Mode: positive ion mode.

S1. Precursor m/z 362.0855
strong (>30%): 136.0622 [C5H6N5+]
medium (5-30%): 86.0971 [C5H12N+] 97.0290 [C5H5O2+] 112.0511 [C4H6N3O+] 132.1024 [C6H14NO2+] 152.0571 [C5H6N5O+] 362.0833
Call: Best ion formula, uncertain: C11H17N5O7P+. (p = 0.57). Eluted at 30 s.
Candidates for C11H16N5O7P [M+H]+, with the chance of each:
- COP(=O)(O)OC1C(CO)OC(n2cnc3c(N)ncnc32)C1O (0.30)
- COP(=O)(O)OCC1OC(n2cnc3c(N)ncnc32)C(O)C1O (0.03)
- other (0.67)

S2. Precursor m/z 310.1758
strong (>30%): 70.0659 [C4H8N+] 213.1237 [C10H17N2O3+ (loss of C5H7NO)] 310.1767 [precursor]
medium (5-30%): 67.0550 [C5H7+] 84.0814 [C5H10N+] 98.0606 [C5H8NO+] 116.0712 [C5H10NO2+] 126.0555 [C6H8NO2+] 195.1132 [C10H15N2O2+]
weak (<5%): 51.9875 95.0860 [C7H11+]
Call: [M+H]+ of C15H23N3O4; probably Pro-Pro-Pro, O=C(O)C1CCCN1C(=O)C1CCCN1C(=O)C1CCCN1 or a near isomer. (p = 0.78). Eluted at 53 s.
Candidates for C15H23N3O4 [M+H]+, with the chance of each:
- Pro-Pro-Pro, O=C(O)C1CCCN1C(=O)C1CCCN1C(=O)C1CCCN1 (0.78)
- other (0.22)

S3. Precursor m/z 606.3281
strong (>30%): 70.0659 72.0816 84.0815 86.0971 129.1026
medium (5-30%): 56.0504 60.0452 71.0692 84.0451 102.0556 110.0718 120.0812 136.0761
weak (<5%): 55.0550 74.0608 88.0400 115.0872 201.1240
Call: Small ions: 120.0812 C8H10N+, 110.0718 C5H8N3+, 102.0556 C4H8NO2+, 86.0971 C5H12N+, 84.0815 C5H10N+, 84.0451 C4H6NO+, 72.0816 C4H10N+, 70.0659 C4H8N+, 60.0452 C2H6NO+, 56.0504 C3H6N+. Often a marker: 110.0718 (histidine immonium), 86.0971 (leucine or isoleucine immonium), 84.0815 (lysine or pipecolate immonium); isomers are possible. Formula: undetermined. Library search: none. Eluted at 135 s.

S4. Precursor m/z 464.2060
strong (>30%): 70.0659 [C4H8N+] 72.0816 [C4H10N+] 76.0223 [C2H6NS+] 84.0451 [C4H6NO+] 86.0971 [C5H12N+] 139.1121 [C9H15O+] 162.0222 [C5H8NO3S+] 179.0489 [C5H11N2O3S+] 308.0913 [C10H18N3O6S+] 327.7188
medium (5-30%): 55.0551 [C4H7+] 58.9960 [C2H3S+] 83.0498 [C5H7O+] 84.0814 [C5H10N+] 116.0170 [C4H6NOS+] 120.0815 [C8H10N+] 129.1024 [C6H13N2O+] 130.0502 [C5H8NO3+] 144.0113 [C5H6NO2S+] 155.0815 [C7H11N2O2+] 177.0333 [C5H9N2O3S+] 233.0598
Call: [M+H]+ of C19H33N3O8S; probably 4-hydroxynonenal glutathione, CCCCCC(O)C(CC=O)SCC(NC(=O)CCC(N)C(=O)O)C(=O)NCC(=O)O or a near isomer. Class: Carboxylic acids and derivatives. (p = 0.84). Eluted at 140 s.
Candidates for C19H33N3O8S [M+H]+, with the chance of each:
- GSHNA, CCCCCC1OC(O)CC1SCC(NC(=O)CCC(N)C(=O)O)C(=O)NCC(=O)O (0.30)
- 4-hydroxynonenal glutathione, CCCCCC(O)C(CC=O)SCC(NC(=O)CCC(N)C(=O)O)C(=O)NCC(=O)O (0.29)
- other (0.41)

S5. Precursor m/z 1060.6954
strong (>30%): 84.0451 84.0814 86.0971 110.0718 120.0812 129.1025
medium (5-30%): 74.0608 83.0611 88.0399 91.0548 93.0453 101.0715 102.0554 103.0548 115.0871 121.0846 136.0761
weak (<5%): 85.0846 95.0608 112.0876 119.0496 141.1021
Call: Small ions: 120.0812 C8H10N+, 115.0871 C5H11N2O+, 110.0718 C5H8N3+, 103.0548 C8H7+, 102.0554 C4H8NO2+, 101.0715 C4H9N2O+, 93.0453 C5H5N2+, 91.0548 C7H7+, 88.0399 C3H6NO2+, 86.0971 C5H12N+, 84.0814 C5H10N+, 84.0451 C4H6NO+, 83.0611 C4H7N2+, 74.0608 C3H8NO+. Often a marker: 120.0812 (phenylalanine immonium), 110.0718 (histidine immonium), 91.0548 (benzyl or tropylium); isomers are possible. Formula: undetermined. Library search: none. Eluted at 147 s.

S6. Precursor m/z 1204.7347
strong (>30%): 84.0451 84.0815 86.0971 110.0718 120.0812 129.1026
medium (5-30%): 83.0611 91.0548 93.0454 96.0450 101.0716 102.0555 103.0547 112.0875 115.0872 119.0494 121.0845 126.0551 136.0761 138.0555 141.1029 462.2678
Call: Small ions: 141.1029 C7H13N2O+, 120.0812 C8H10N+, 115.0872 C5H11N2O+, 112.0875 C5H10N3+, 110.0718 C5H8N3+, 103.0547 C8H7+, 102.0555 C4H8NO2+, 101.0716 C4H9N2O+, 96.0450 C5H6NO+, 93.0454 C5H5N2+, 91.0548 C7H7+, 86.0971 C5H12N+, 84.0815 C5H10N+, 84.0451 C4H6NO+, 83.0611 C4H7N2+. Often a marker: 120.0812 (phenylalanine immonium), 110.0718 (histidine immonium), 91.0548 (benzyl or tropylium); isomers are possible. Formula: undetermined. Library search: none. Eluted at 154 s.

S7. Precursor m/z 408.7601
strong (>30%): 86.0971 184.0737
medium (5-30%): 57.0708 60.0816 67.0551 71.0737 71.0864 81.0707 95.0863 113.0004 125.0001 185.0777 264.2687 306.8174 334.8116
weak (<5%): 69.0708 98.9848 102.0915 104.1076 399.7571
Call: Small ions: 95.0863 C7H11+, 86.0971 C5H12N+, 81.0707 C6H9+, 71.0864 C5H11+, 67.0551 C5H7+, 60.0816 C3H10N+, 57.0708 C4H9+. Formula: undetermined. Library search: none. Eluted at 341 s.

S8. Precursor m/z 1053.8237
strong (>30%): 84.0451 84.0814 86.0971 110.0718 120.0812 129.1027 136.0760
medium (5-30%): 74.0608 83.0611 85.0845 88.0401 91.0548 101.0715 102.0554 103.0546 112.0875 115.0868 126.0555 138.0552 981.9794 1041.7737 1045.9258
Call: Small ions: 126.0555 C6H8NO2+, 120.0812 C8H10N+, 115.0868 C5H11N2O+, 112.0875 C5H10N3+, 110.0718 C5H8N3+, 103.0546 C8H7+, 102.0554 C4H8NO2+, 101.0715 C4H9N2O+, 91.0548 C7H7+, 88.0401 C3H6NO2+, 86.0971 C5H12N+, 84.0814 C5H10N+, 84.0451 C4H6NO+, 83.0611 C4H7N2+, 74.0608 C3H8NO+. Often a marker: 120.0812 (phenylalanine immonium), 110.0718 (histidine immonium), 91.0548 (benzyl or tropylium); isomers are possible. Formula: undetermined. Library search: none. Eluted at 359 s.

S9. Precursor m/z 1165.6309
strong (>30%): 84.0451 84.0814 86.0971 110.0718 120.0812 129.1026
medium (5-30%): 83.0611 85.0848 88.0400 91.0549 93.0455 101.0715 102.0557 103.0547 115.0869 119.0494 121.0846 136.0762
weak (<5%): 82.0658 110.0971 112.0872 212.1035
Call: Small ions: 120.0812 C8H10N+, 115.0869 C5H11N2O+, 110.0718 C5H8N3+, 103.0547 C8H7+, 102.0557 C4H8NO2+, 101.0715 C4H9N2O+, 93.0455 C5H5N2+, 91.0549 C7H7+, 88.0400 C3H6NO2+, 86.0971 C5H12N+, 84.0814 C5H10N+, 84.0451 C4H6NO+, 83.0611 C4H7N2+. Often a marker: 120.0812 (phenylalanine immonium), 110.0718 (histidine immonium), 91.0549 (benzyl or tropylium); isomers are possible. Formula: undetermined. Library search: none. Eluted at 361 s.

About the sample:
Source: Mus musculus
Instrument: Q Exactive Plus
Treatment: influenza A virus infection
Extract: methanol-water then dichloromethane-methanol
Material: lung tissue
Health: influenza
Method: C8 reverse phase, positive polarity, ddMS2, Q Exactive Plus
Latitude and longitude as deposited: 35.19 N, 97.44 W
Title: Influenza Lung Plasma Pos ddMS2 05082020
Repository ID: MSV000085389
